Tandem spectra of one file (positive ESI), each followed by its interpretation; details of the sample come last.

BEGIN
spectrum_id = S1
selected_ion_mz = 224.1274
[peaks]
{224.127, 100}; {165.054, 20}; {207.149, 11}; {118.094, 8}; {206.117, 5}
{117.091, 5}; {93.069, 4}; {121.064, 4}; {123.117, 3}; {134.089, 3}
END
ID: The ion is C12H18NO3+. This scan alone may not settle the call. Retention time: 224 s.
Peak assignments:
224.127 precursor
206.117 C12H16NO2+
165.054 C9H9O3+
123.117 C9H15+
121.064 C8H9O+
117.091 C6H13O2+
93.069 C7H9+

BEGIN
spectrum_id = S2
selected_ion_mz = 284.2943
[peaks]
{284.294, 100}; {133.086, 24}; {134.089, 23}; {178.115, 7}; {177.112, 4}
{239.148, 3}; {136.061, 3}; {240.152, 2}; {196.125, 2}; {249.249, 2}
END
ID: No annotation. Retention time: 225 s.

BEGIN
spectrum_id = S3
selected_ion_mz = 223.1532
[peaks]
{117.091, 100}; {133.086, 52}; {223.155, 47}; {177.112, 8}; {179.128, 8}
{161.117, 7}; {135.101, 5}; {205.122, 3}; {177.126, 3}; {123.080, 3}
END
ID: [M+H]+ of C10H22O5; best candidate, uncertain: 3,6,9,12-Tetraoxatetradecan-1-ol, CCOCCOCCOCCOCCO. Retention time: 233 s.
Peak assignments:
223.155 precursor
179.128 C8H19O4+
177.112 C8H17O4+
161.117 C8H17O3+
135.101 C6H15O3+
133.086 C6H13O3+
117.091 C6H13O2+
Possible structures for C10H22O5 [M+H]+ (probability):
3,6,9,12-Tetraoxatetradecan-1-ol, CCOCCOCCOCCOCCO (0.68)
something else (0.32)

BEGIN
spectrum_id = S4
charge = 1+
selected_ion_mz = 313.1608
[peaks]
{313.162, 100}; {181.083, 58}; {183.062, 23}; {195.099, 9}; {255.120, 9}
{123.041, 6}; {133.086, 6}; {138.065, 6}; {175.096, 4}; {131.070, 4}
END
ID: Ion C14H26NaO6+, likely [M+Na]+ of C14H26O6; structure open. Retention time: 238 s.
Peak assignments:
313.162 precursor
255.120 C11H20NaO5+
195.099 C9H16NaO3+
183.062 C7H12NaO4+
181.083 C8H14NaO3+
175.096 C8H15O4+
133.086 C6H13O3+
131.070 C6H11O3+
123.041 C5H8NaO2+

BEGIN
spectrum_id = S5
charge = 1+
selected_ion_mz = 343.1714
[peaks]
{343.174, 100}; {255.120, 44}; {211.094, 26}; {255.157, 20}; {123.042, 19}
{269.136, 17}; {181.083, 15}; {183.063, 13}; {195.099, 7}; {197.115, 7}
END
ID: Precursor loses C6H10O4 to 197.115. Ranked ion formulas (unconfirmed): C15H28NaO7+ 0.13. Retention time: 242 s.

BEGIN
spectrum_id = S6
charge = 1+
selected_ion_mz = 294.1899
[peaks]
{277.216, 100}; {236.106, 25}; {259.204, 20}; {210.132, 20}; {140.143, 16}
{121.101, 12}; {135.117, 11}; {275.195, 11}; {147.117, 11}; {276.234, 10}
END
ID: Ion formula probably C13H28NO6+. Another ion of the same compound would help confirm this. Retention time: 255 s.

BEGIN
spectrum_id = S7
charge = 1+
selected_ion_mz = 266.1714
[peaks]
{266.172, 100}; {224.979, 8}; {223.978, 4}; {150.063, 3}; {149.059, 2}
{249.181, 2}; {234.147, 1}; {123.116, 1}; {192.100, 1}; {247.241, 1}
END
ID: The ion is C13H25NNaO3+. Another ion of the same compound would help confirm this. Retention time: 257 s.

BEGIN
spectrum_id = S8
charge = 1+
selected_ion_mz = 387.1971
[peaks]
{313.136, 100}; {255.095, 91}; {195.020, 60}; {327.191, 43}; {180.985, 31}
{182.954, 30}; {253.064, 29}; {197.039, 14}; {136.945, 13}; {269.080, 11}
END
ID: Ion formula probably C17H32NaO8+. This scan alone may not settle the call. Much of the strong signal is not assigned to this ion. Retention time: 265 s.

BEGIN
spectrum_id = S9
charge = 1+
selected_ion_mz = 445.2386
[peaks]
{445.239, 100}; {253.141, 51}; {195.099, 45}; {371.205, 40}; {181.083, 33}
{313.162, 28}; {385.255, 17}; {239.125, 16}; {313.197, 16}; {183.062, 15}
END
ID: Ion formula probably C20H38NaO9+. Retention time: 272 s.
Peak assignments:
445.239 precursor
313.197 C15H30NaO5+
313.162 C14H26NaO6+
253.141 C12H22NaO4+
239.125 C11H20NaO4+
195.099 C9H16NaO3+
183.062 C7H12NaO4+
181.083 C8H14NaO3+

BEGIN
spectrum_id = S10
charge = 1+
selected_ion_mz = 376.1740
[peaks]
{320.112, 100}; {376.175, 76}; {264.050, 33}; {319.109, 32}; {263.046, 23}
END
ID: Ion formula probably C20H26NO6+. This scan alone may not settle the call. Retention time: 278 s.
Peak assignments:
376.175 precursor
320.112 C16H18NO6+
264.050 C12H10NO6+

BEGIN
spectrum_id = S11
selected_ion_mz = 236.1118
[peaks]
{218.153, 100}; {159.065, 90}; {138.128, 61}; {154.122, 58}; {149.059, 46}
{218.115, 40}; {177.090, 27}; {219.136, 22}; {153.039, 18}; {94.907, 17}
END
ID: Ion formula probably C9H18NO6+. This scan alone may not settle the call. Retention time: 299 s.

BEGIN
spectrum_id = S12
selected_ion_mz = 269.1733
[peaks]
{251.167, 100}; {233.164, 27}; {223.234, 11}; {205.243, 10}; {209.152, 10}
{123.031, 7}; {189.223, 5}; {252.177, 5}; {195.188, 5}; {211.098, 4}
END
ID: Ion formula probably C15H25O4+. Retention time: 306 s.

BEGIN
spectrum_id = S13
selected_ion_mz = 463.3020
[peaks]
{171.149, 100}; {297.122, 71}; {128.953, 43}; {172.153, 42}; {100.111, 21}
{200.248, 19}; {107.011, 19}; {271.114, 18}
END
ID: By mass alone: 171.149 C9H19N2O+, 100.111 C6H14N+. Retention time: 321 s.

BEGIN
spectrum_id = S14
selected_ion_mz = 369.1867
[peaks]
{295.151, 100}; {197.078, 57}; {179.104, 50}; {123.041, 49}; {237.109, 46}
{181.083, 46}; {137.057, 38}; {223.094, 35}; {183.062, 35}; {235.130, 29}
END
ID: Ion C17H30NaO7+, likely [M+Na]+ of C17H30O7; structure open. Retention time: 322 s.
Peak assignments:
295.151 C14H24NaO5+
237.109 C11H18NaO4+
235.130 C12H20NaO3+
223.094 C10H16NaO4+
197.078 C8H14NaO4+
183.062 C7H12NaO4+
181.083 C8H14NaO3+
179.104 C9H16NaO2+
137.057 C6H10NaO2+
123.041 C5H8NaO2+

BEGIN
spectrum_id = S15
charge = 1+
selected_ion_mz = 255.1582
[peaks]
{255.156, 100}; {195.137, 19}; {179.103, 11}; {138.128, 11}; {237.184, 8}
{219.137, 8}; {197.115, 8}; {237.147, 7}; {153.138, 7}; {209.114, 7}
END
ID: Precursor loses 2 H2O to 219.137, C2H4O2 to 195.137. By mass alone: 153.138 C9H17N2+, 138.128 C9H16N+. Retention time: 331 s.

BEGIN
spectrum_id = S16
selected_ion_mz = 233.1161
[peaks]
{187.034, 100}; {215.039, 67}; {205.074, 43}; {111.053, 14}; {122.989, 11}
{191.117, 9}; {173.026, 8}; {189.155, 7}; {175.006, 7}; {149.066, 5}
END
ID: The ion is C14H17O3+. This scan alone may not settle the call. Much of the strong signal is not assigned to this ion. Retention time: 340 s.

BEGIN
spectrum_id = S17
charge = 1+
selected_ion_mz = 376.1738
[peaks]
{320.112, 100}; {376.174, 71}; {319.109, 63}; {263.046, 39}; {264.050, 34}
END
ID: Ion formula probably C20H26NO6+. This scan alone may not settle the call. Retention time: 359 s.
Peak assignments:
376.174 precursor
320.112 C16H18NO6+
264.050 C12H10NO6+

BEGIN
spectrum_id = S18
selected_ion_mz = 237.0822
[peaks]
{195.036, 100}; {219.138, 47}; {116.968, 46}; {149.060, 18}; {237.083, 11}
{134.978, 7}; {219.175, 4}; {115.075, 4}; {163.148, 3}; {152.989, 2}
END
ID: Reads as calcium adduct ion (CaC8H21O3S+). Retention time: 379 s.

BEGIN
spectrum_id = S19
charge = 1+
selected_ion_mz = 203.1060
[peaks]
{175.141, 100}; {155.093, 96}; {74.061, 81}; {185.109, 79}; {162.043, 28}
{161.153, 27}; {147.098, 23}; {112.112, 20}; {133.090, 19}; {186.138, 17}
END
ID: By mass alone: 112.112 C7H14N+. Retention time: 382 s.

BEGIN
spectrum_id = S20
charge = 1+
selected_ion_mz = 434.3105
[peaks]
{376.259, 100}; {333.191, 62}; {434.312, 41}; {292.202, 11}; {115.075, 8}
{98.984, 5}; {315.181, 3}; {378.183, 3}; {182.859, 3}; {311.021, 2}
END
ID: By mass alone: 115.075 C6H11O2+. Retention time: 395 s.

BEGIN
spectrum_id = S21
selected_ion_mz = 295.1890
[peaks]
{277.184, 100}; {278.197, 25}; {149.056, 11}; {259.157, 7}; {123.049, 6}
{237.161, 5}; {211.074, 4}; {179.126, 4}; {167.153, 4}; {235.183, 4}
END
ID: Ion formula probably C17H27O4+. Much of the strong signal is not assigned to this ion. Retention time: 411 s.

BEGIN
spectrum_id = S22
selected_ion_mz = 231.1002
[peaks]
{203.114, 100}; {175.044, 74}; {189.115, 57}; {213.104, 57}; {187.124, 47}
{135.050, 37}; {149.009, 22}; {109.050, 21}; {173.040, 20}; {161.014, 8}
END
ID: The ion is C14H15O3+. This scan alone may not settle the call. Much of the strong signal is not assigned to this ion. Retention time: 426 s.

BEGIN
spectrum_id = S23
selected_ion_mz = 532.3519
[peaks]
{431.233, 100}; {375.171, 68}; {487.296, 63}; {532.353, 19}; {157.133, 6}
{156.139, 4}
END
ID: Precursor loses C2H7N to 487.296. By mass alone: 157.133 C8H17N2O+. Retention time: 507 s.

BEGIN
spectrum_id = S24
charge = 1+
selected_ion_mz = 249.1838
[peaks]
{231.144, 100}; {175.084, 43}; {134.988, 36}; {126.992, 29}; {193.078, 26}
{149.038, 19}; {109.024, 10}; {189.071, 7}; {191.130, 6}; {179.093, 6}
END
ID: The ion is C16H25O2+. This scan alone may not settle the call. Much of the strong signal is not assigned to this ion. Retention time: 519 s.

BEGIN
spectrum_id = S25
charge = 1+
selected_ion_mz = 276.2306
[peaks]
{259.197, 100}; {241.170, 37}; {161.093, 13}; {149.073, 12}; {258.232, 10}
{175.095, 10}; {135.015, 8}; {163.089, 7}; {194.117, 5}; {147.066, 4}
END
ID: The ion is C18H30NO+. This scan alone may not settle the call. Much of the strong signal is not assigned to this ion. Retention time: 539 s.

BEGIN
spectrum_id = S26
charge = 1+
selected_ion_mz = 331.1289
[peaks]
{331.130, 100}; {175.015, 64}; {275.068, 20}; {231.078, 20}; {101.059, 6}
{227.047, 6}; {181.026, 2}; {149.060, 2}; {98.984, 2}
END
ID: Ion formula probably C15H24O6P+. Retention time: 550 s.
Peak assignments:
331.130 precursor
275.068 C11H16O6P+
231.078 C10H16O4P+
227.047 C10H12O4P+
175.015 C6H8O4P+
101.059 C5H9O2+
Possible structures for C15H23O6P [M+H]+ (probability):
CCCCOP(=O)(OCC1(CO)COC1)Oc1ccccc1 (in silico) (0.15)
something else (0.85)

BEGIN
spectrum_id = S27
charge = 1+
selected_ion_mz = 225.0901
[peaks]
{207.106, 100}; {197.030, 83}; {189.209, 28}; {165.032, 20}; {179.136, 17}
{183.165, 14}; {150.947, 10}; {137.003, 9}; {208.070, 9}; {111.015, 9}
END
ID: The ion is C15H13O2+. This scan alone may not settle the call. Much of the strong signal is not assigned to this ion. Retention time: 554 s.

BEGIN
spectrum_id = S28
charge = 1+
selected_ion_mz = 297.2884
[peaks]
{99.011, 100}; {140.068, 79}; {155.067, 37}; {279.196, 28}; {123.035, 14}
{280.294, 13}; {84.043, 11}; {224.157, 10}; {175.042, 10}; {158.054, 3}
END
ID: The ion is C18H37N2O+. This scan alone may not settle the call. Much of the strong signal is not assigned to this ion. Retention time: 571 s.

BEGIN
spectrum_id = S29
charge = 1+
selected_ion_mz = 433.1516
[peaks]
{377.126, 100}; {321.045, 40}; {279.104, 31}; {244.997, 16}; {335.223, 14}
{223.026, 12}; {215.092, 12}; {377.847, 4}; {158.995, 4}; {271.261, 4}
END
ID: Ranked ion formulas (unconfirmed): C20H25N4O5S+ 0.43. Retention time: 580 s.

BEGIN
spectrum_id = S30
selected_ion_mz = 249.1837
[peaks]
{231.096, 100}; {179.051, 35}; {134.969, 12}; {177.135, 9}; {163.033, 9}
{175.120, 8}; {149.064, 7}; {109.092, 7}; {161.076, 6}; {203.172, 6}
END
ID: The ion is C16H25O2+. This scan alone may not settle the call. Much of the strong signal is not assigned to this ion. Retention time: 592 s.

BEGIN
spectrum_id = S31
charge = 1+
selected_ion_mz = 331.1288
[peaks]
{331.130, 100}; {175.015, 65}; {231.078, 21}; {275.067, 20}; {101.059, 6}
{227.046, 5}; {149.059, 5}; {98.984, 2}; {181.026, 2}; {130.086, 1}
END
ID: Ion formula probably C15H24O6P+. Retention time: 612 s.
Peak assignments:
331.130 precursor
275.067 C11H16O6P+
231.078 C10H16O4P+
227.046 C10H12O4P+
175.015 C6H8O4P+
149.059 C9H9O2+
101.059 C5H9O2+
Possible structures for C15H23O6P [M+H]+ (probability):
CCCCOP(=O)(OCC1(CO)COC1)Oc1ccccc1 (in silico) (0.15)
something else (0.85)

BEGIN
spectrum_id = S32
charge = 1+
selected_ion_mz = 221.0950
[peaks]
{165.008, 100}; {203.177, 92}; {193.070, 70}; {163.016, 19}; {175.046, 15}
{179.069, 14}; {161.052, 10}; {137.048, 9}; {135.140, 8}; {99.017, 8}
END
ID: The ion is C16H13O+. This scan alone may not settle the call. Much of the strong signal is not assigned to this ion. Retention time: 616 s.

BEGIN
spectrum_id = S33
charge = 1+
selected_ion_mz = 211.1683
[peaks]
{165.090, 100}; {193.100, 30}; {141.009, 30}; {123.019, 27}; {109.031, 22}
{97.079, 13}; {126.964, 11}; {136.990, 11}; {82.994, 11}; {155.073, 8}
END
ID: The ion is C13H23O2+. This scan alone may not settle the call. Much of the strong signal is not assigned to this ion. Retention time: 624 s.

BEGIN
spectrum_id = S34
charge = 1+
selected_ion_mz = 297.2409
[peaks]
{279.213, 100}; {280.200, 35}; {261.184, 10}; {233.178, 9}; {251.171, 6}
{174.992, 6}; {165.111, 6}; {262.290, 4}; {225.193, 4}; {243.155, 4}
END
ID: The ion is C18H33O3+. This scan alone may not settle the call. Much of the strong signal is not assigned to this ion. Retention time: 635 s.

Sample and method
Organism or sample type: Homo sapiens
MS platform: LTQ Orbitrap Velos
This injection: method: lipidomics, positive mode; treatment: MERS-CoV expressing RFP infection; time: 12 hours; material: Calu-3 2B4 cells
Study: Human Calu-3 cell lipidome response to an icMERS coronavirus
